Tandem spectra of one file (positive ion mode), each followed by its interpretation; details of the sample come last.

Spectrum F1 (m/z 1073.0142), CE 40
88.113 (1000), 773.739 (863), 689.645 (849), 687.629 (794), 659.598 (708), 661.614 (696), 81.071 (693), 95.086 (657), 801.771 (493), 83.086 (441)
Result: Tentative composition C69H132NO6+. What was isolated is the M+2 isotope of that ion. It comes off at 12.3 min.

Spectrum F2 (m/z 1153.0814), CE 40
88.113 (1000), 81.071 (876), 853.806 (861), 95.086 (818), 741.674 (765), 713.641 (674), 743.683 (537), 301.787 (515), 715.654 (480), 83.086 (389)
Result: Low-mass fragments fit 95.086 C7H11+, 88.113 C5H14N+, 83.086 C6H11+, 81.071 C6H9+. It comes off at 12.3 min.

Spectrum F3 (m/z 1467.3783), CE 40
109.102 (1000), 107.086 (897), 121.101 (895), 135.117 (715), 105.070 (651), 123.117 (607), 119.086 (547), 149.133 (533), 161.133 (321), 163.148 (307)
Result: Low-mass fragments fit 161.133 C12H17+, 149.133 C11H17+, 123.117 C9H15+, 119.086 C9H11+, 109.102 C8H13+, 107.086 C8H11+, 105.070 C8H9+. It comes off at 12.4 min.

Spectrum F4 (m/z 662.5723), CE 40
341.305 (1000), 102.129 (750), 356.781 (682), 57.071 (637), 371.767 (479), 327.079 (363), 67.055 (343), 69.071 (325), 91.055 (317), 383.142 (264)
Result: The ion is C41H76NO5+. Class: Glycerolipids. Estimated probability 0.95. It comes off at 12.5 min.
Peak formulas, by exact mass: 91.055 C7H7+; 69.071 C5H9+; 67.055 C5H7+; 57.071 C4H9+

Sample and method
Source: Homo sapiens; Rickettsia parkeri
Acquired on: Thermo Q Exactive HF hybrid Orbitrap
Sample metadata: material: A549 cells; strain: A549; treatment: Rickettsia parkeri infection; time: 4 days
Data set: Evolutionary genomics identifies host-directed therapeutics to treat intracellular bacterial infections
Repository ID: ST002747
